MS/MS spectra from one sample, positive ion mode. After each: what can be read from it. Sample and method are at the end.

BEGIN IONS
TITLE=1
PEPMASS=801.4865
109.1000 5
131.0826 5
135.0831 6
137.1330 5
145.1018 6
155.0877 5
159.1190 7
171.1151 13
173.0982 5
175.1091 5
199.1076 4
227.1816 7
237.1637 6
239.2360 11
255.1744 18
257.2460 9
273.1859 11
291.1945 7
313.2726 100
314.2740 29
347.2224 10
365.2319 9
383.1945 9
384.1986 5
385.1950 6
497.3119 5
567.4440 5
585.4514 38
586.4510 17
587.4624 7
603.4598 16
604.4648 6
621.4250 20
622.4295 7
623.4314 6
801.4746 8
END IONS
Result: Losses from the precursor: C6H12O6 to 621.4250. Low-mass fragments fit 145.1018 C11H13+. Eluted at 8.8 min.

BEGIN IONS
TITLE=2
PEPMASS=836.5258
95.0871 7
105.0711 10
109.0991 6
129.0685 6
157.1021 6 C12H13+
159.1209 5
171.1166 10 C13H15+
175.1143 5
213.1647 5 C16H21+
237.1649 8 C18H21+
239.2378 7 C16H31O+
245.0934 12 C11H18O4P+
255.1732 9
257.2418 5
273.1849 8 C18H25O2+
313.2734 100 C19H37O3+
314.2767 22
315.2787 7
329.2097 5
347.2213 15 C21H31O4+
348.2213 6
365.2317 5 C21H33O5+
383.1995 6
465.3600 9 C28H49O5+
475.3253 5 C25H47O8+
483.3210 8 C27H48O5P+
497.3051 15 C27H46O6P+
498.3127 6
585.4487 31 C30H66O8P+
586.4573 14 C33H65NO5P+
603.4613 15 C37H63O6+
604.4670 8 C33H67NO6P+
621.4282 7
622.4301 5 C35H60NO8+
805.5080 14 C41H76NO12P+•
836.5137 8
END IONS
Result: Best ion formula, uncertain: C42H79NO13P+. Estimated probability 0.58. Eluted at 8.8 min.

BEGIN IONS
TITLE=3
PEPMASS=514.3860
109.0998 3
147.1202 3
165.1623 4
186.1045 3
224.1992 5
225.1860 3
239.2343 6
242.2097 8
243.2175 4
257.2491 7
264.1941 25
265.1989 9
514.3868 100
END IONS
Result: Formula candidates: C27H52N3O6+ 0.16. Eluted at 9.0 min.

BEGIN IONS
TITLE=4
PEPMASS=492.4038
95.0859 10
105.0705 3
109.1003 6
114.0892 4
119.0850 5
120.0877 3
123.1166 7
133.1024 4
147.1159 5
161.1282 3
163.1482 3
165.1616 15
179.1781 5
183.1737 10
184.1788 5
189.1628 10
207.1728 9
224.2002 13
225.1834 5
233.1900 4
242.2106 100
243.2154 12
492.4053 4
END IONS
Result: Low-mass fragments fit 123.1166 C9H15+, 95.0859 C7H11+. Eluted at 9.0 min.

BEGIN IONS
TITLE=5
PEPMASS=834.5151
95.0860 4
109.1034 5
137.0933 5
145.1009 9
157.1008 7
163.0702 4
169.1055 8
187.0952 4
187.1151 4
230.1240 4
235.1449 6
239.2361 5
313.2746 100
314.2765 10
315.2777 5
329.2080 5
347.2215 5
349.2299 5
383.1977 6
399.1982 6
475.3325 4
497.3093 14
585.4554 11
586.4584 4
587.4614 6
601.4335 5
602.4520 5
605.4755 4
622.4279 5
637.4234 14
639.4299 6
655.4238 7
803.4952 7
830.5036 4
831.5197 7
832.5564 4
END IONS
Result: Low-mass fragments fit 157.1008 C12H13+, 145.1009 C11H13+. Eluted at 9.2 min.

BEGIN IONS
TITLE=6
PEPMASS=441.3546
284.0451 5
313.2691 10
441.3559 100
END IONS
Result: Best ion formula, uncertain: C24H50NaO5+. Another ion of the same compound would help confirm this. Eluted at 9.3 min.

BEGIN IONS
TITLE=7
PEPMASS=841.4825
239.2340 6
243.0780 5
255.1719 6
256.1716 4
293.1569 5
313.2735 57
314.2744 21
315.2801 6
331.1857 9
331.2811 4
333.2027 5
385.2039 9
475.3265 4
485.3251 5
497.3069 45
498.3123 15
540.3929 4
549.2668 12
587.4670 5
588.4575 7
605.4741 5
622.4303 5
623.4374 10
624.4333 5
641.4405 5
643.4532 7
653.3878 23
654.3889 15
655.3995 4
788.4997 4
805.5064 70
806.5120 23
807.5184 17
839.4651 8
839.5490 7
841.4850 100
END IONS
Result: Losses from the precursor: HCl to 805.5064. Eluted at 9.3 min.

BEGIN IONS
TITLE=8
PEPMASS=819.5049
109.1008 7 C8H13+
129.0562 4
157.0971 6
159.1154 4
171.1169 10 C13H15+
172.1187 4
199.1162 5
199.1476 6 C15H19+
211.1468 5
213.1639 9 C16H21+
227.1816 5
239.2362 4 C16H31O+
255.1726 9
256.1765 5
257.2508 5
273.1827 5
291.1509 5
313.2722 100 C19H37O3+
314.2775 25
329.2087 5
347.2191 8 C21H31O4+
349.2375 4 C21H33O4+
383.1973 15 C20H32O5P+
385.2003 8
585.4506 21
586.4567 9
587.4622 16 C37H64O3P+
588.4654 6
603.4557 4 C37H64O4P+
605.4745 4
621.4258 25 C36H62O6P+
622.4290 6
623.4276 9
639.4418 4 C36H64O7P+
640.4316 4
819.5080 6 C42H76O13P+ (precursor)
END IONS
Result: Best ion formula, uncertain: C42H76O13P+. Estimated probability 0.58. Eluted at 9.3 min.

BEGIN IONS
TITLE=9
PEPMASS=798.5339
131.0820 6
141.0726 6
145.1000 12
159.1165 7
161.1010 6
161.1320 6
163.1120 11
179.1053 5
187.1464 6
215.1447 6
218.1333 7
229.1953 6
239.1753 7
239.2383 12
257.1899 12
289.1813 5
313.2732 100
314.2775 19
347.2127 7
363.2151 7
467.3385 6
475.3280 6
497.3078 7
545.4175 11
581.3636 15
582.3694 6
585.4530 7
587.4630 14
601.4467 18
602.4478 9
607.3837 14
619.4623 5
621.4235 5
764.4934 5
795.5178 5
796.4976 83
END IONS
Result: Low-mass fragments fit 161.1320 C12H17+, 159.1165 C12H15+. Eluted at 9.6 min.

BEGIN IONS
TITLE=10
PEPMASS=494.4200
109.0982 7
120.0802 9 C8H10N+
123.1172 5 C9H15+
133.1011 8 C10H13+
137.0971 5 C9H13O+
147.1162 9 C11H15+
165.1620 12
183.1733 10 C12H23O+
184.1759 8
189.1636 12 C14H21+
207.1723 14
224.2027 20
242.2109 100 C14H28NO2+
243.2148 12
299.1996 6
491.2997 7
494.4221 5 C30H56NO4+ (precursor)
END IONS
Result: Best ion formula, uncertain: C30H56NO4+. Estimated probability 0.60. Eluted at 9.6 min.

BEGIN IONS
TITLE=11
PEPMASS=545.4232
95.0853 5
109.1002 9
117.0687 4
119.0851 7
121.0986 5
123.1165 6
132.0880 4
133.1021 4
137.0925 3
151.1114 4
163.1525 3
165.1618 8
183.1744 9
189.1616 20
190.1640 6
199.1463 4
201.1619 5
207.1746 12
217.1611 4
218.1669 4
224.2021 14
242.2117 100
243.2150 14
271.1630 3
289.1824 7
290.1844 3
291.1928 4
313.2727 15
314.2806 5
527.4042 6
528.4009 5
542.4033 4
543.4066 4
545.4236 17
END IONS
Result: Low-mass fragments fit 123.1165 C9H15+, 119.0851 C9H11+. Eluted at 9.6 min.

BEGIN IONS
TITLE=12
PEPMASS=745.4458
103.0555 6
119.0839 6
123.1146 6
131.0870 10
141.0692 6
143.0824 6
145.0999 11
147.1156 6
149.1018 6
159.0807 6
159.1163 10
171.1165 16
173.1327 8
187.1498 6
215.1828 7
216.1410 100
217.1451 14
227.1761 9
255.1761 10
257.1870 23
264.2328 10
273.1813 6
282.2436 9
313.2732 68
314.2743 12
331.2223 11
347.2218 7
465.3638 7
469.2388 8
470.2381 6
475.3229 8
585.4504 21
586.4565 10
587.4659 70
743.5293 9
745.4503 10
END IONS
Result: Low-mass fragments fit 173.1327 C13H17+, 171.1165 C13H15+, 159.1163 C12H15+, 141.0692 C11H9+. Eluted at 9.7 min.

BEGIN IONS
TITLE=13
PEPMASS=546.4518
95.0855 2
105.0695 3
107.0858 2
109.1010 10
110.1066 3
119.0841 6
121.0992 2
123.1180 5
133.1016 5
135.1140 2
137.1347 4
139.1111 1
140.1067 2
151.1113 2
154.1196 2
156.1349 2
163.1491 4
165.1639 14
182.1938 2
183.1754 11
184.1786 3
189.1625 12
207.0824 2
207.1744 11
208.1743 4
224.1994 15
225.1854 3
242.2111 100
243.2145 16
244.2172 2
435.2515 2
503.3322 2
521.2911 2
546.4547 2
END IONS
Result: Formula candidates: C34H60NO4+ 0.78. Under C34H60NO4+: peaks explained: 242.2111 C14H28NO2+, 224.1994 C14H26NO+, 207.1744 C14H23O+, 189.1625 C14H21+, 183.1754 C12H23O+, 165.1639 C12H21+, 163.1491 C12H19+, 133.1016 C10H13+, 109.1010 C8H13+. Eluted at 10.1 min.

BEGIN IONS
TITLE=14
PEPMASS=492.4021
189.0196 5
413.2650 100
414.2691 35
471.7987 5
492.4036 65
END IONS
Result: Composition C28H55NNaO4+; not identified further. Another ion of the same compound would help confirm this. Much of the strong signal is not assigned to this ion. Eluted at 10.2 min.

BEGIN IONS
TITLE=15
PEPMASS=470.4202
95.0877 12
109.1017 9 C8H13+
131.0837 5
165.1280 7 C11H17O+
165.1631 9 C12H21+
183.1746 8 C12H23O+
189.1631 18 C14H21+
207.1744 9 C14H23O+
224.2024 14
242.2118 100 C14H28NO2+
393.2948 14
427.2802 15
END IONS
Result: Likely formula C28H55NO4 ([M+H]+, ion C28H56NO4+). Estimated probability 0.71. Eluted at 10.2 min.

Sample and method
Sample origin: Cyanobacteria
Mass spectrometer: maXis
Study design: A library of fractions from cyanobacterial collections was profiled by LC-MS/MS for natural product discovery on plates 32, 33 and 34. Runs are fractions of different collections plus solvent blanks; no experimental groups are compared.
Dataset: Cyanobacteria Plate 32 33 34
Accession: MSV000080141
